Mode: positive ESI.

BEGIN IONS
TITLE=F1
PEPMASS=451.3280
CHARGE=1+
95.049 53 C6H7O+
98.097 160 C6H12N+
100.112 88 C6H14N+
109.065 47 C7H9O+
111.044 41 C6H7O2+
119.085 54 C9H11+
128.071 93 C6H10NO2+
157.102 45 C12H13+
159.081 41 C11H11O+
182.154 136 C11H20NO+
199.112 45 C14H15O+
201.091 46 C13H13O2+
209.164 78 C12H21N2O+
210.149 541 C12H20NO2+
211.112 45 C15H15O+
227.107 51 C15H15O2+
227.176 94 C12H23N2O2+
237.157 999
239.107 44 C16H15O2+
257.116 43
285.112 42
299.129 49
327.124 55
336.228 55 C18H30N3O3+
337.212 288 C18H29N2O4+
341.138 51
354.239 539 C18H32N3O4+
359.152 42
369.133 45
373.130 58
387.146 52
415.140 43
419.142 54
433.146 83
447.346 48
451.329 165 C24H43N4O4+ (precursor)
END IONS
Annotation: Ion formula C24H43N4O4+; adduct and structure open. Likely class: Lactams. This scan alone may not settle the call. Observed at 286 s.

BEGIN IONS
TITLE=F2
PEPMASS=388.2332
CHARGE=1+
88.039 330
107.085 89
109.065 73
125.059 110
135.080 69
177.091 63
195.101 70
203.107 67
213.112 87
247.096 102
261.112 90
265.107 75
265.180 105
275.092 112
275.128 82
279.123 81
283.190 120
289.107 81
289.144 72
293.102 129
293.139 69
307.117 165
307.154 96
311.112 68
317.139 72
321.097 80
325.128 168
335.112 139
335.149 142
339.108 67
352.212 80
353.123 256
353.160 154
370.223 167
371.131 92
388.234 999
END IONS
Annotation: Best ion formula, uncertain: C19H34NO7+. Observed at 289 s.

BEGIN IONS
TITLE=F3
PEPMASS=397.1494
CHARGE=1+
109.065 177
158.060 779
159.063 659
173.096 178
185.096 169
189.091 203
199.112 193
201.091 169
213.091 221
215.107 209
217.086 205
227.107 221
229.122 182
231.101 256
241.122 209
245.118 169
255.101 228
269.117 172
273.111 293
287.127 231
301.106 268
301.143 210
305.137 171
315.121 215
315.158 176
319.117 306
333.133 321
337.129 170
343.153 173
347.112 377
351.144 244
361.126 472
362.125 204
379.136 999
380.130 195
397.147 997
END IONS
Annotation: Neutral losses: CH2O2 to 351.144, C2H4O2 to 337.129, CH2O2 + H2O to 333.133, C6H12O6 to 217.086. Observed at 289 s.

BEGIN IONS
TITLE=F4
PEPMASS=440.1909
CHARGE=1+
197.096 174 C14H13O+
227.107 212 C15H15O2+
239.107 177 C16H15O2+
241.123 207 C16H17O2+
267.101 189
269.118 205
281.117 243 C18H17O3+
283.132 181 C18H19O3+
285.111 205
295.133 186 C19H19O3+
299.127 326 C18H19O4+
309.112 191 C19H17O4+
313.107 222 C18H17O5+
313.143 301 C19H21O4+
317.138 209 C18H21O5+
327.122 313 C19H19O5+
331.117 243 C18H19O6+
331.154 223 C19H23O5+
341.138 383 C20H21O5+
341.174 193
345.134 289 C19H21O6+
359.112 279 C19H19O7+
359.149 639 C20H23O6+
363.146 209
369.131 241
373.129 208 C20H21O7+
377.118 263
377.162 424
387.143 684 C21H23O7+
387.190 264 C18H29NO8+•
405.115 423
405.158 999
422.184 290
423.124 304
423.173 595
440.189 410 C21H30NO9+ (precursor)
END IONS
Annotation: Ion formula C21H30NO9+; adduct and structure open. Observed at 289 s.

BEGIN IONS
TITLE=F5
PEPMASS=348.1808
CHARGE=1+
99.044 45 C5H7O2+
146.096 127 C10H12N+
158.096 55 C11H12N+
172.112 130 C12H14N+
186.127 53 C13H16N+
187.135 282 C13H17N+•
188.143 87 C13H18N+
189.091 40 C12H13O2+
193.085 42 C11H13O3+
200.143 437 C14H18N+
207.101 60 C12H15O3+
214.159 111 C15H20N+
217.087 37
221.117 42 C13H17O3+
225.112 38
226.159 36
235.096 71 C13H15O4+
244.170 43 C16H22NO+
249.112 93 C14H17O4+
253.107 92 C13H17O5+
258.148 57 C16H20NO2+
267.122 126 C14H19O5+
271.116 37
272.201 230
281.102 71
285.133 63
286.180 67 C18H24NO2+
295.118 116
299.113 54
302.210 144
304.190 999 C18H26NO3+
313.127 153
330.135 71
330.171 93 C19H24NO4+
331.133 35
348.181 634 C19H26NO5+ (precursor)
END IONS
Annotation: Best ion formula, uncertain: C19H26NO5+. This scan alone may not settle the call. Observed at 290 s.
Possible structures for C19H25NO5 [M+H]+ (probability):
Nigrosporapyrone B, CC1C=CC2C(O)CCCC2C1c1cc(NCCO)c(C=O)c(=O)o1 0.08
Nigrosporapyrone C, CC1C=CC2CC(O)CCC2C1c1cc(NCCO)c(C=O)c(=O)o1 0.03
none of these 0.89

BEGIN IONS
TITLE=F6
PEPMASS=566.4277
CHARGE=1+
96.081 103 C6H10N+
113.107 57 C6H13N2+
114.091 315 C6H12NO+
208.181 23 C12H22N3+
209.165 296 C12H21N2O+
210.149 17
226.191 86 C12H24N3O+
227.176 39 C12H23N2O2+
228.159 127 C12H22NO3+
321.265 23 C18H33N4O+
322.249 197 C18H32N3O2+
339.276 51 C18H35N4O2+
340.260 15
341.244 40 C18H33N2O4+
434.350 14
435.333 178 C24H43N4O3+
452.359 21 C24H46N5O3+
453.343 55 C24H45N4O4+
548.417 421 C30H54N5O4+
566.428 999 C30H56N5O5+ (precursor)
END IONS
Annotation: Tentatively O=C1CCCCCNC(=O)CCCCCNC(=O)CCCCCNC(=O)CCCCCNC(=O)CCCCCN1 (C30H55N5O5, [M+H]+). Observed at 292 s.
Possible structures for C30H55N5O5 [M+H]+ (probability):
O=C1CCCCCNC(=O)CCCCCNC(=O)CCCCCNC(=O)CCCCCNC(=O)CCCCCN1 0.58
none of these 0.42

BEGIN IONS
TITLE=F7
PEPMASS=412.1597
173.081 210 C8H13O4+
173.096 178 C12H13O+
199.111 217 C14H15O+
227.108 198 C15H15O2+
229.122 212 C15H17O2+
243.102 211 C15H15O3+
253.123 184 C17H17O2+
257.116 226
271.098 243
271.131 236
285.112 239 C17H17O4+
285.144 264
289.110 183
289.141 192
295.132 181
299.127 252 C18H19O4+
303.122 278 C17H19O5+
303.159 190 C18H23O4+
313.106 216 C18H17O5+
313.143 477
317.102 260 C17H17O6+
317.139 307 C18H21O5+
331.117 439 C18H19O6+
331.154 681
335.075 406 C16H15O8+
335.113 185 C17H19O7+
341.138 233
349.128 493 C18H21O7+
349.165 301
359.111 354 C19H19O7+
359.149 707
377.122 617 C19H21O8+
377.160 999
394.145 214
395.133 422 C19H23O9+
395.171 549
END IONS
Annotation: C19H26NO9+; most likely C19H22O9 as [M+NH4]+. No structure assigned. Observed at 294 s.

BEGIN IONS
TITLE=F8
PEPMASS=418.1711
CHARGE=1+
173.096 305 C12H13O+
175.076 294 C11H11O2+
203.107 294 C13H15O2+
205.086 280 C12H13O3+
217.086 414 C13H13O3+
231.102 393
233.117 294 C14H17O3+
245.116 359 C15H17O3+
249.112 303 C14H17O4+
259.096 389 C15H15O4+
261.112 301 C15H17O4+
263.091 415
273.112 324 C16H17O4+
277.107 607 C15H17O5+
287.092 357 C16H15O5+
291.122 519 C16H19O5+
305.102 637 C16H17O6+
305.138 487 C17H21O5+
309.133 377 C16H21O6+
319.117 548 C17H19O6+
319.154 351
323.112 735 C16H19O7+
333.097 338 C17H17O7+
333.133 394
337.128 878 C17H21O7+
337.164 333
347.114 292 C18H19O7+
347.147 363
351.107 589 C17H19O8+
351.145 319
355.139 639 C17H23O8+
365.123 863 C18H21O8+
365.160 609
369.115 436
383.130 999
383.171 377
END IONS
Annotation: C18H28NO10+; most likely C18H24O10 as [M+NH4]+. No structure assigned. Observed at 295 s.

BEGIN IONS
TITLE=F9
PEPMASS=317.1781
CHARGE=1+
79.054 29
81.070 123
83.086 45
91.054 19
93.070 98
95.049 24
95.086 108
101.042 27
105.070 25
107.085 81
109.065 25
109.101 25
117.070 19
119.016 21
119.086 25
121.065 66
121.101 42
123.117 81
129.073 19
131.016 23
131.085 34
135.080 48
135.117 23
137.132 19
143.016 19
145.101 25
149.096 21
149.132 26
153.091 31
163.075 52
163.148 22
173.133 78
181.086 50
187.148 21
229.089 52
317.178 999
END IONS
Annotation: By mass alone: 173.133 C13H17+, 163.148 C12H19+, 149.132 C11H17+, 145.101 C11H13+, 137.132 C10H17+, 135.117 C10H15+, 131.085 C10H11+, 123.117 C9H15+, 121.101 C9H13+, 119.086 C9H11+, 117.070 C9H9+, 109.101 C8H13+, 109.065 C7H9O+, 107.085 C8H11+, 105.070 C8H9+, 95.086 C7H11+, 95.049 C6H7O+, 93.070 C7H9+, 91.054 C7H7+, 83.086 C6H11+, 81.070 C6H9+, 79.054 C6H7+. Formula candidates: C16H29O4S+ (score 0.49, explains 100%). Observed at 295 s.

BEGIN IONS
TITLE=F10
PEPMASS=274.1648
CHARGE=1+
96.081 382 C6H10N+
97.065 28
111.044 31
114.091 999 C6H12NO+
129.091 218 C7H13O2+
146.118 72 C7H16NO2+
178.123 108 C11H16NO+
180.138 48 C11H18NO+
197.117 28
206.118 300 C12H16NO2+
214.160 23
224.128 481 C12H18NO3+
228.159 263 C12H22NO3+
239.128 21
242.138 38
256.154 391 C13H22NO4+
256.204 29
END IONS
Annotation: Tentatively 6-[(6-methoxy-6-oxohexyl)amino]-6-oxohexanoic acid, COC(=O)CCCCCNC(=O)CCCCC(=O)O (C13H23NO5, [M+H]+). Likely class: Fatty Acyls. Observed at 295 s.
Possible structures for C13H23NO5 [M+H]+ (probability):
6-[(6-methoxy-6-oxohexyl)amino]-6-oxohexanoic acid, COC(=O)CCCCCNC(=O)CCCCC(=O)O 0.67
none of these 0.33

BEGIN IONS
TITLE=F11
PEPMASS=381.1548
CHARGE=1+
109.065 324 C7H9O+
145.101 303 C11H13+
157.101 385 C12H13+
161.096 321 C11H13O+
169.101 304 C13H13+
173.096 358 C12H13O+
185.096 332 C13H13O+
185.132 475 C14H17+
189.091 355 C12H13O2+
197.096 338 C14H13O+
201.091 408 C13H13O2+
211.112 385 C15H15O+
213.128 319 C15H17O+
215.107 579 C14H15O2+
225.127 306 C16H17O+
229.086 353 C14H13O3+
229.122 586 C15H17O2+
239.106 326 C16H15O2+
243.101 483 C15H15O3+
243.137 467 C16H19O2+
257.117 637 C16H17O3+
271.133 538 C17H19O3+
275.128 410 C16H19O4+
285.112 469 C17H17O4+
289.111 327
299.128 496 C18H19O4+
303.123 490 C17H19O5+
317.138 802 C18H21O5+
321.137 351
331.124 451
335.150 523 C18H23O6+
345.134 655 C19H21O6+
349.139 877
363.146 999
364.141 350
381.157 949 C19H25O8+ (precursor)
END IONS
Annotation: C19H25O8+; most likely C19H24O8 as [M+H]+. No structure assigned. Observed at 295 s.

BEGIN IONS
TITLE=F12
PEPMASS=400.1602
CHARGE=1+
173.096 201 C12H13O+
189.091 210 C12H13O2+
213.092 204 C14H13O2+
217.122 223 C14H17O2+
227.107 233 C15H15O2+
229.122 200 C15H17O2+
231.102 248 C14H15O3+
245.117 256 C15H17O3+
259.097 311 C15H15O4+
259.133 264 C16H19O3+
273.112 309 C16H17O4+
273.148 230 C17H21O3+
277.107 300 C15H17O5+
287.091 255 C16H15O5+
287.128 340 C17H19O4+
291.122 337 C16H19O5+
301.107 267 C17H17O5+
301.143 533
305.102 402 C16H17O6+
305.138 275 C17H21O5+
315.122 203
319.117 713 C17H19O6+
319.154 562
323.112 274 C16H19O7+
329.138 368
333.096 232 C17H17O7+
333.133 248
337.128 646 C17H21O7+
337.165 288
347.112 470 C18H19O7+
347.149 820
351.107 231 C17H19O8+
365.122 882 C18H21O8+
365.160 999
383.132 501 C18H23O9+
383.171 439
END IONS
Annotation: C18H26NO9+; most likely C18H22O9 as [M+NH4]+. No structure assigned. Observed at 298 s.

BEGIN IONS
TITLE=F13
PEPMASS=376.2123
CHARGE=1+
93.070 19 C7H9+
107.086 47 C8H11+
109.065 21 C7H9O+
119.085 22 C9H11+
125.096 18 C8H13O+
153.091 32 C9H13O2+
167.070 19 C9H11O3+
177.091 18 C11H13O2+
203.070 21 C12H11O3+
206.118 179 C12H16NO2+
207.102 18 C12H15O3+
219.101 21 C13H15O3+
221.081 25 C12H13O4+
235.096 32 C13H15O4+
239.090 18
249.113 22 C14H17O4+
253.106 21 C13H17O5+
263.091 30 C14H15O5+
267.121 19
277.107 19 C15H17O5+
281.101 49
291.086 19
295.117 45
299.112 33
309.096 29
313.128 37
323.112 36
323.148 34
327.107 23
332.222 52 C20H30NO3+
341.123 67
341.160 19
345.176 28
358.202 88 C21H28NO4+
359.130 18
376.211 999 C21H30NO5+ (precursor)
END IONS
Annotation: C21H30NO5+; most likely C21H29NO5 as [M+H]+. No structure assigned. Observed at 301 s.

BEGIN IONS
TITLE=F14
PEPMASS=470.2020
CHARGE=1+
109.065 220 C7H9O+
119.086 205 C9H11+
227.108 257 C15H15O2+
241.123 215 C16H17O2+
243.101 202 C15H15O3+
265.122 221
269.117 234
283.133 266
287.128 223 C17H19O4+
297.111 229
297.148 237 C19H21O3+
299.127 205
311.127 355 C19H19O4+
315.122 253
325.143 278 C20H21O4+
329.138 377 C19H21O5+
339.123 261 C20H19O5+
343.118 210 C19H19O6+
343.154 392 C20H23O5+
353.138 257 C21H21O5+
357.134 464 C20H21O6+
371.149 601 C21H23O6+
375.145 426 C20H23O7+
385.129 215 C21H21O7+
389.121 242
389.162 589
393.158 226
399.139 284
403.141 339
407.131 207
407.176 373
417.153 775 C22H25O8+
421.155 293
435.119 227
435.169 999
453.182 424
END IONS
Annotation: C22H32NO10+; most likely C22H28O10 as [M+NH4]+. No structure assigned. Observed at 306 s.

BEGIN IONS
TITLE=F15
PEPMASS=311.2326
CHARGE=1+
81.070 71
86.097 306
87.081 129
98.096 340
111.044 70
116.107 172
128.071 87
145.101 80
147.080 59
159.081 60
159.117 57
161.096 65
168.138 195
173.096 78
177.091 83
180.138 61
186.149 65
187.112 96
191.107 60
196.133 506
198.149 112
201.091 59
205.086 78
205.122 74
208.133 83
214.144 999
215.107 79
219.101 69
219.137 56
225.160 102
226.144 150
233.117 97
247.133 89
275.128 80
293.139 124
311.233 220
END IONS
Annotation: By mass alone: 168.138 C10H18NO+, 159.117 C12H15+, 145.101 C11H13+, 128.071 C6H10NO2+, 116.107 C6H14NO+, 111.044 C6H7O2+, 98.096 C6H12N+, 87.081 C5H11O+, 86.097 C5H12N+, 81.070 C6H9+. Formula candidates: C17H31N2O3+ (score 0.29, explains 74%). Observed at 308 s.

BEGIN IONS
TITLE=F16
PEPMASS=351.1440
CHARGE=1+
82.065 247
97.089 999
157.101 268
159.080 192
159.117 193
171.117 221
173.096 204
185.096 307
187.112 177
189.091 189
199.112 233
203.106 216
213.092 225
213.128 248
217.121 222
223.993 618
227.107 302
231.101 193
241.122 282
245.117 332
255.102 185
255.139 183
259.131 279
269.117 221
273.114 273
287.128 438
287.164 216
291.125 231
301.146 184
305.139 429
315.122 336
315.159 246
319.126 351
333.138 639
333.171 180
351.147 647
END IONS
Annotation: Neutral losses: 2 H2O to 315.122, CH2O2 to 305.139, CH2O2 + H2O to 287.128, C6H10O5 to 189.091. By mass alone: 171.117 C13H15+, 159.117 C12H15+, 157.101 C12H13+, 82.065 C5H8N+. Observed at 309 s.

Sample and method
Source given for the study: environmental samples
Acquired on: Q Exactive
Run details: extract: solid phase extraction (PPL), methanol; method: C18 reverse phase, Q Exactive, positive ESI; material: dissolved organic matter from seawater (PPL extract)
Dataset: Lab ETNP 2017 and 2018
